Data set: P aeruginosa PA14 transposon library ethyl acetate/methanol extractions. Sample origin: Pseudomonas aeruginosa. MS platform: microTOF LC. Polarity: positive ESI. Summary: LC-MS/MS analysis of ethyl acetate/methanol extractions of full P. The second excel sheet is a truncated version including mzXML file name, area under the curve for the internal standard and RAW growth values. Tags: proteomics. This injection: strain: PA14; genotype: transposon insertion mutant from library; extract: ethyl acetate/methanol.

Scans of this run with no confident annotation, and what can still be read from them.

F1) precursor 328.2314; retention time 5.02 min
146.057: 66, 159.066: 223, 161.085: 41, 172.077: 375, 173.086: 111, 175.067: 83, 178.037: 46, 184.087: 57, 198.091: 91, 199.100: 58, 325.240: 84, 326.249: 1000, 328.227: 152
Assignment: C21H30NO2+; most likely C21H29NO2 as [M+H]+. No structure assigned. Some main peaks are unassigned, so the spectrum may be mixed.

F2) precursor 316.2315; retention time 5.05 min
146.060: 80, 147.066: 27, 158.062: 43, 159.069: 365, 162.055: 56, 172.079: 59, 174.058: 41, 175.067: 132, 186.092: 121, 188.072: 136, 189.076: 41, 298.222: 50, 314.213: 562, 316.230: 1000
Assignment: C20H30NO2+; most likely C20H29NO2 as [M+H]+. No structure assigned.

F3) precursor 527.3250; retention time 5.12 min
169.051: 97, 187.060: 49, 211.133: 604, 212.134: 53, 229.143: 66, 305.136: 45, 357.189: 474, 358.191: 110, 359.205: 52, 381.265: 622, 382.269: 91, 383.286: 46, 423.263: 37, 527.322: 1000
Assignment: Likely Rha-C10-C10, CCCCCCCC(CC(=O)O)OC(=O)CC(CCCCCCC)OC1OC(C)C(O)C(O)C1O or a close isomer (C26H48O9, [M+Na]+). Class: Fatty Acyls.
Peak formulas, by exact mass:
m/z 527.322 precursor
m/z 423.263 C20H39O9+
m/z 187.060 C8H11O5+
m/z 169.051 C8H9O4+
Candidates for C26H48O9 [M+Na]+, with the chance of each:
Rha-C10-C10, CCCCCCCC(CC(=O)O)OC(=O)CC(CCCCCCC)OC1OC(C)C(O)C(O)C1O, p=0.78
other, p=0.22

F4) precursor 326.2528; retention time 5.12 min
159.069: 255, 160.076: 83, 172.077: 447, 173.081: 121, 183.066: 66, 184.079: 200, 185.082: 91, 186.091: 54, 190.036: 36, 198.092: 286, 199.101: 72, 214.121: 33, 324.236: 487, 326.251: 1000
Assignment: C22H32NO+; most likely C22H31NO as [M+H]+. No structure assigned. Class: Quinolines and derivatives.
Peak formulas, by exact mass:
m/z 326.251 precursor
m/z 214.121 C14H16NO+
m/z 198.092 C13H12NO+
m/z 186.091 C12H12NO+
m/z 172.077 C11H10NO+
m/z 160.076 C10H10NO+
Candidates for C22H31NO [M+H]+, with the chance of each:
2-[(E)-tridec-4-enyl]-1H-quinolin-4-one, CCCCCCCCC=CCCCc1cc(=O)c2ccccc2[nH]1, p=0.30
other, p=0.70

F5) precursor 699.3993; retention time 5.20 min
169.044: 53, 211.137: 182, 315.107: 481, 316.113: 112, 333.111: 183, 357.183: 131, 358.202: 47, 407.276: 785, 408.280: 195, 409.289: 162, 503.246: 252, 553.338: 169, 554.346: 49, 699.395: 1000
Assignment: C34H60NaO13+; most likely C34H60O13 as [M+Na]+. No structure assigned. Class: Fatty Acyls.
Peak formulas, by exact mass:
m/z 699.395 precursor
m/z 409.289 C22H42NaO5+
Candidates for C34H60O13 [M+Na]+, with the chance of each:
CCCCCCCC=CC(CC(=O)O)OC(=O)CC(CCCCCCC)OC1OC(C)C(O)C(O)C1OC1OC(C)C(O)C(O)C1O (in silico), p=0.12
other, p=0.88

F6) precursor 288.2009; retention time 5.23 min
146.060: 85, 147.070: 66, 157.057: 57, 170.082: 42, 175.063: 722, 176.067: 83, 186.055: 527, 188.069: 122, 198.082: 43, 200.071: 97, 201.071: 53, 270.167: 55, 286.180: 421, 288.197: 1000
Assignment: Likely magnesium adduct ion: MgC14H29N2ONa+.

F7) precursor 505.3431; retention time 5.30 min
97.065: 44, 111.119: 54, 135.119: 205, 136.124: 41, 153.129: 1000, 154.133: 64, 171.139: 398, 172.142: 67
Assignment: Likely Rha-C10-C10, CCCCCCCC(CC(=O)O)OC(=O)CC(CCCCCCC)OC1OC(C)C(O)C(O)C1O or a close isomer (C26H48O9, [M+H]+).
Peak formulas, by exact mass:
m/z 171.139 C10H19O2+
m/z 153.129 C10H17O+
m/z 97.065 C6H9O+
Candidates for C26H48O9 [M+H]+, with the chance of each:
Rha-C10-C10, CCCCCCCC(CC(=O)O)OC(=O)CC(CCCCCCC)OC1OC(C)C(O)C(O)C1O, p=0.80
other, p=0.20

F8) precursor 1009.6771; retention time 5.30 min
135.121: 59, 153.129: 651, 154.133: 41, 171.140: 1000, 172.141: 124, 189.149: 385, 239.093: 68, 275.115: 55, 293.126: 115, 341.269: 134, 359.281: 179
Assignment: [2M+H]+ of C26H48O9; a weak lead is Rha-C10-C10, CCCCCCCC(CC(=O)O)OC(=O)CC(CCCCCCC)OC1OC(C)C(O)C(O)C1O or something close to it. This ion alone may not settle the call.
Peak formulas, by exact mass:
m/z 359.281 C20H39O5+
m/z 341.269 C20H37O4+
m/z 293.126 C12H21O8+
m/z 275.115 C12H19O7+
m/z 239.093 C12H15O5+
m/z 189.149 C10H21O3+
m/z 171.140 C10H19O2+
m/z 153.129 C10H17O+

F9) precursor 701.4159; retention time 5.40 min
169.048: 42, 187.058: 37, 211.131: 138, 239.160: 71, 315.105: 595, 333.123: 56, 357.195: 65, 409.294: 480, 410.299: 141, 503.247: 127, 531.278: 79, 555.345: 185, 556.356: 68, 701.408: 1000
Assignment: [M+Na]+ of C34H62O13; a weak lead is CCCCCCCCCC(CC(=O)O)OC(=O)CC(CCCCCCC)OC1OC(C)C(O)C(O)C1OC1OC(C)C(O)C(O)C1O or something close to it.
Peak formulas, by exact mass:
m/z 701.408 precursor
m/z 555.345 C28H52NaO9+
m/z 239.160 C12H24NaO3+
Candidates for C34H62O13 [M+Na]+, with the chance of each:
CCCCCCCCCC(CC(=O)O)OC(=O)CC(CCCCCCC)OC1OC(C)C(O)C(O)C1OC1OC(C)C(O)C(O)C1O, p=0.38
other, p=0.62

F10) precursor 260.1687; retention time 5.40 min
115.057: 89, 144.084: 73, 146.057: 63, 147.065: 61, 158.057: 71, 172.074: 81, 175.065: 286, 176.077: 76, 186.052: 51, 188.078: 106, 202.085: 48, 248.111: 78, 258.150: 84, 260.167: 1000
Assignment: Likely calcium adduct ion: CaC15H26N+. This scan alone may not settle the call.

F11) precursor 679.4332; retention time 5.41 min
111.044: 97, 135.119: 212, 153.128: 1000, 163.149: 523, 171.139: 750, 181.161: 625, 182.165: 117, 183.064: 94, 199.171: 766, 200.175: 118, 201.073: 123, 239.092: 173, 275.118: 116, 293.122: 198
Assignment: [M+H]+ of C34H62O13; a weak lead is CCCCCCCCCC(CC(=O)OC(CCCCCCC)CC(=O)O)OC1OC(C)C(O)C(O)C1OC1OC(C)C(O)C(O)C1O or something close to it.
Peak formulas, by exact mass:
m/z 293.122 C12H21O8+
m/z 239.092 C12H15O5+
m/z 201.073 C9H13O5+
m/z 199.171 C12H23O2+
m/z 183.064 C9H11O4+
m/z 181.161 C12H21O+
m/z 171.139 C10H19O2+
m/z 163.149 C12H19+
m/z 153.128 C10H17O+
m/z 135.119 C10H15+
m/z 111.044 C6H7O2+
Candidates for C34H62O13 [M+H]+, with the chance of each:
CCCCCCCCCC(CC(=O)OC(CCCCCCC)CC(=O)O)OC1OC(C)C(O)C(O)C1OC1OC(C)C(O)C(O)C1O, p=0.18
CCCCCCCCCC(CC(=O)O)OC(=O)CC(CCCCCCC)OC1OC(C)C(O)C(O)C1OC1OC(C)C(O)C(O)C1O, p=0.14
other, p=0.68

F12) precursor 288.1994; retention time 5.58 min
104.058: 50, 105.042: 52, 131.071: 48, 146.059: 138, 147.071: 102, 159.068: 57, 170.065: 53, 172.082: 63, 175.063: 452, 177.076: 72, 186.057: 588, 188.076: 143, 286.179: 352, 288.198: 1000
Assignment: Ion formula C18H26NO2+; adduct and structure open. This scan alone may not settle the call.

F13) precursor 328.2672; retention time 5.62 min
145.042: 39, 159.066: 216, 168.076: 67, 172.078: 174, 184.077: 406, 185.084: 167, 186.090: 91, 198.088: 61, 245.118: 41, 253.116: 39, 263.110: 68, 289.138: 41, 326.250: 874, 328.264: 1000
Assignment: Ion formula C22H34NO+; adduct and structure open.

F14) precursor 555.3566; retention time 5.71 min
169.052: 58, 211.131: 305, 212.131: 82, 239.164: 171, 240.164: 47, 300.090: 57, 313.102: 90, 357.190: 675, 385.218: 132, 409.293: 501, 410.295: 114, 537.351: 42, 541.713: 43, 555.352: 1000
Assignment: [M+Na]+ of C28H52O9; a weak lead is CCCCCCCCCC(CC(=O)O)OC(=O)CC(CCCCCCC)OC1OC(C)C(O)C(O)C1O or something close to it.
Peak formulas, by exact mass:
m/z 555.352 precursor
m/z 409.293 C22H42NaO5+
Candidates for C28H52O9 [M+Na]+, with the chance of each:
CCCCCCCCCC(CC(=O)O)OC(=O)CC(CCCCCCC)OC1OC(C)C(O)C(O)C1O, p=0.40
CCCCCCCCCC(CC(=O)OC(CCCCCCC)CC(=O)O)OC1OC(C)C(O)C(O)C1O, p=0.15
other, p=0.45

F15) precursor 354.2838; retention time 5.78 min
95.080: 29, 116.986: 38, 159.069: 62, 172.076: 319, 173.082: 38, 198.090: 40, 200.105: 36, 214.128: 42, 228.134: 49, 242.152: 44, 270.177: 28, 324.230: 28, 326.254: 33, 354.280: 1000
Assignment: Tentative composition C24H36NO+. This scan alone may not settle the call.
Peak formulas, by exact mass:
m/z 354.280 precursor
m/z 324.230 C22H30NO+ (loss of C2H6)
m/z 242.152 C16H20NO+
m/z 200.105 C13H14NO+
m/z 198.090 C13H12NO+
m/z 172.076 C11H10NO+
Candidates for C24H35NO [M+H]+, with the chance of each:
1-methyl-2-[(Z)-tetradec-3-enyl]quinolin-4-one, CCCCCCCCCCC=CCCc1cc(=O)c2ccccc2n1C, p=0.05
1-methyl-2-[(Z)-tetradec-4-enyl]quinolin-4-one, CCCCCCCCCC=CCCCc1cc(=O)c2ccccc2n1C, p=0.05
1-methyl-2-[(Z)-tetradec-5-enyl]quinolin-4-one, CCCCCCCCC=CCCCCc1cc(=O)c2ccccc2n1C, p=0.04
1-methyl-2-[(Z)-tetradec-8-enyl]quinolin-4-one, CCCCCC=CCCCCCCCc1cc(=O)c2ccccc2n1C, p=0.04
other, p=0.82

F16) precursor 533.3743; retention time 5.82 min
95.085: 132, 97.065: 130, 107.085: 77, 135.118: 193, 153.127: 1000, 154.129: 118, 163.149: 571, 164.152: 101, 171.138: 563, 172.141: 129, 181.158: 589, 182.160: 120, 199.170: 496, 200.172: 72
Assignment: [M+H]+ of C28H52O9; a weak lead is CCCCCCCCCC(CC(=O)OC(CCCCCCC)CC(=O)O)OC1OC(C)C(O)C(O)C1O or something close to it.
Peak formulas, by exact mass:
m/z 199.170 C12H23O2+
m/z 181.158 C12H21O+
m/z 171.138 C10H19O2+
m/z 163.149 C12H19+
m/z 153.127 C10H17O+
m/z 135.118 C10H15+
m/z 107.085 C8H11+
m/z 97.065 C6H9O+
m/z 95.085 C7H11+
Candidates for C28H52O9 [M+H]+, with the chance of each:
CCCCCCCCCC(CC(=O)OC(CCCCCCC)CC(=O)O)OC1OC(C)C(O)C(O)C1O, p=0.26
CCCCCCCCCC(CC(=O)O)OC(=O)CC(CCCCCCC)OC1OC(C)C(O)C(O)C1O, p=0.18
other, p=0.56

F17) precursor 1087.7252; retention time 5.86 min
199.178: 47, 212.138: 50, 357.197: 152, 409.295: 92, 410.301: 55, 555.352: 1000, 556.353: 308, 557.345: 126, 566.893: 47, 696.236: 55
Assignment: Tentative composition C56H104NaO18+. This ion alone may not settle the call. Some main peaks are unassigned, so the spectrum may be mixed.

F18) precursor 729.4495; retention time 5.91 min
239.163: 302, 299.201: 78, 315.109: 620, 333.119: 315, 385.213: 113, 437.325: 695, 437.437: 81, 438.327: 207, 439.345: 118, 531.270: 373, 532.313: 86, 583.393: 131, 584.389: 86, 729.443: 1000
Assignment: C36H66NaO13+; most likely C36H66O13 as [M+Na]+. No structure assigned. This scan alone may not settle the call.
Peak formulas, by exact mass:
m/z 729.443 precursor
m/z 439.345 C26H47O5+
m/z 437.437 C29H57O2+
m/z 315.109 C14H19O8+
Candidates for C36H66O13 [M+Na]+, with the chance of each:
CCCCCCCCCC(CC(=O)O)OC(=O)CC(CCCCCCCCC)OC1OC(C)C(O)C(O)C1OC1OC(C)C(O)C(O)C1O, p=0.35
other, p=0.65

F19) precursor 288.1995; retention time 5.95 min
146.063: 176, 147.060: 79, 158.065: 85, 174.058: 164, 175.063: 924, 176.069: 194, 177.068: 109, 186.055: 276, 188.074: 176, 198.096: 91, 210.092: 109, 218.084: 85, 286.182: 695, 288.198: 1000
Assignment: Likely calcium adduct ion: CaC17H30N+.

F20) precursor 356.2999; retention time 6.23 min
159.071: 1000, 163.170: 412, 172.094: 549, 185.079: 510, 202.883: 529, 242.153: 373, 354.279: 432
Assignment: Tentative composition C24H38NO+. This scan alone may not settle the call.

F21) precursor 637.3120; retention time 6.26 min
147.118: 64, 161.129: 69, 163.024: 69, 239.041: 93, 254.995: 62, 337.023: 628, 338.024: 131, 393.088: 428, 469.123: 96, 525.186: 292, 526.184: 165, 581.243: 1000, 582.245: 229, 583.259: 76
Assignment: C33H51O8P2+; most likely C33H50O8P2 as [M+H]+. No structure assigned. This scan alone may not settle the call.
Peak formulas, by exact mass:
m/z 583.259 C29H45O8P2+ (loss of C4H6)
m/z 581.243 C29H43O8P2+ (loss of C4H8)
m/z 525.186 C25H35O8P2+
m/z 469.123 C21H27O8P2+
m/z 393.088 C15H23O8P2+
m/z 147.118 C11H15+
Candidates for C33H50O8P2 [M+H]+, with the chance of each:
CC(C)(C)c1ccc(OP2(=O)OCC3(CO2)COP(=O)(Oc2ccc(C(C)(C)C)cc2C(C)(C)C)OC3)c(C(C)(C)C)c1, p=0.30
other, p=0.70

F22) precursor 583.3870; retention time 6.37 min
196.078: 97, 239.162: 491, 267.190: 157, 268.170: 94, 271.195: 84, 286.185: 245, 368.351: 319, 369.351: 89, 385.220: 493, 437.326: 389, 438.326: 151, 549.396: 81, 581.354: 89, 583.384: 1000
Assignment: C30H56NaO9+; most likely C30H56O9 as [M+Na]+. No structure assigned. This scan alone may not settle the call.
Peak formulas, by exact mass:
m/z 583.384 precursor
m/z 267.190 C14H28NaO3+
Candidates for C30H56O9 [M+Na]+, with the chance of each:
CCCCCCCCCC(CC(=O)O)OC(=O)CC(CCCCCCCCC)OC1OC(C)C(O)C(O)C1O, p=0.45
other, p=0.55

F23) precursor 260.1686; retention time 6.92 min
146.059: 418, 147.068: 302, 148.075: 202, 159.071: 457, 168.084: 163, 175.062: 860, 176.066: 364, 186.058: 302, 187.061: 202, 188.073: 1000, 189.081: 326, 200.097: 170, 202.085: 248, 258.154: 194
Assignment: C16H22NO2+; most likely C16H21NO2 as [M+H]+. No structure assigned.
Peak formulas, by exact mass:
m/z 202.085 C12H12NO2+ (loss of C4H10)
m/z 188.073 C11H10NO2+ (loss of C5H12)
m/z 148.075 C9H10NO+
m/z 146.059 C9H8NO+
Candidates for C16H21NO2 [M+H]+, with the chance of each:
2-heptyl-3-hydroxy-4(1H)-Quinolone, CCCCCCCc1nc2ccccc2c(O)c1O, p=0.23
other, p=0.77

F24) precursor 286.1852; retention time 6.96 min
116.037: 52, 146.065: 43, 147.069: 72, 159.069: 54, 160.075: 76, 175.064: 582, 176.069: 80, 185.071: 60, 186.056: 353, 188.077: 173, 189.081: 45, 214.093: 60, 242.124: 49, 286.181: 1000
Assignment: Likely calcium adduct ion: CaC15H29NNa+. This scan alone may not settle the call.

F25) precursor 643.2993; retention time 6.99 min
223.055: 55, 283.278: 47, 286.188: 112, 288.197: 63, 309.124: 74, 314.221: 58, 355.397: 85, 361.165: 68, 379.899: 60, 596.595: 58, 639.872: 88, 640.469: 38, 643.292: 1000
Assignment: Tentative composition C33H50NaO7P2+. This ion alone may not settle the call.

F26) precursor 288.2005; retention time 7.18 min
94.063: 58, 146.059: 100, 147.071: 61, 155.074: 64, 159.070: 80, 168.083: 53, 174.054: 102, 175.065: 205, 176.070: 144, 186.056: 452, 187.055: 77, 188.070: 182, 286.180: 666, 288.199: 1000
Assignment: Likely calcium adduct ion: CaC17H30N+.

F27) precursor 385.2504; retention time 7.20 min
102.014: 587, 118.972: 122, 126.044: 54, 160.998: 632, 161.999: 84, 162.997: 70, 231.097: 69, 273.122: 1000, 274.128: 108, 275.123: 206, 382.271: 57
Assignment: C19H37N4S2+; most likely C19H36N4S2 as [M+H]+. No structure assigned.
Peak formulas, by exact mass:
m/z 273.122 C11H21N4S2+
m/z 231.097 C10H19N2S2+
m/z 118.972 C2H3N2S2+
Candidates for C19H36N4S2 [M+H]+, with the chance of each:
4,6-bis(octylsulfanyl)-1,3,5-triazin-2-amine, CCCCCCCCSc1nc(N)nc(SCCCCCCCC)n1, p=0.23
6-(dioctylamino)-1H-1,3,5-triazine-2,4-dithione, CCCCCCCCN(CCCCCCCC)c1nc(=S)[nH]c(=S)[nH]1, p=0.09
CCCCC(CC)CSc1nc(N)nc(SCC(CC)CCCC)n1 (in silico), p=0.07
6-[bis(2-ethylhexyl)amino]-1H-1,3,5-triazine-2,4-dithione, CCCCC(CC)CN(CC(CC)CCCC)c1nc(=S)[nH]c(=S)[nH]1, p=0.03
other, p=0.58

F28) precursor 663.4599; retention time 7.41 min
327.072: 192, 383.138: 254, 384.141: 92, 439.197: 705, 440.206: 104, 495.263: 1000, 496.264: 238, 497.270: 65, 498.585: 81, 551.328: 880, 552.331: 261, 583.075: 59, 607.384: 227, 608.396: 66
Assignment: Likely Tris(2,4-di-tert-butylphenyl)phosphate, CC(C)(C)c1ccc(OP(=O)(Oc2ccc(C(C)(C)C)cc2C(C)(C)C)Oc2ccc(C(C)(C)C)cc2C(C)(C)C)c(C(C)(C)C)c1 (C42H63O4P, [M+H]+).
Peak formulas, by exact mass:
m/z 607.384 C38H56O4P+ (loss of C4H8)
m/z 551.328 C34H48O4P+
m/z 495.263 C30H40O4P+
m/z 383.138 C22H24O4P+
Candidates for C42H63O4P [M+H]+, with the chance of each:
Tris(2,4-di-tert-butylphenyl)phosphate, CC(C)(C)c1ccc(OP(=O)(Oc2ccc(C(C)(C)C)cc2C(C)(C)C)Oc2ccc(C(C)(C)C)cc2C(C)(C)C)c(C(C)(C)C)c1, p=0.83
other, p=0.17

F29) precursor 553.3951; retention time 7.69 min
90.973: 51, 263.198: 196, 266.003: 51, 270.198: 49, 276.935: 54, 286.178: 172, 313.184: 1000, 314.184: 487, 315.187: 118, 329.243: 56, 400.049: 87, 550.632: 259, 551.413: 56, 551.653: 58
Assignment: Tentative composition C30H58NaO5S+.
Candidates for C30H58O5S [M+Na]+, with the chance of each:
Didodecyl 3,3'-sulphinylbispropionate, CCCCCCCCCCCCOC(=O)CC[S+]([O-])CCC(=O)OCCCCCCCCCCCC, p=0.35
other, p=0.65
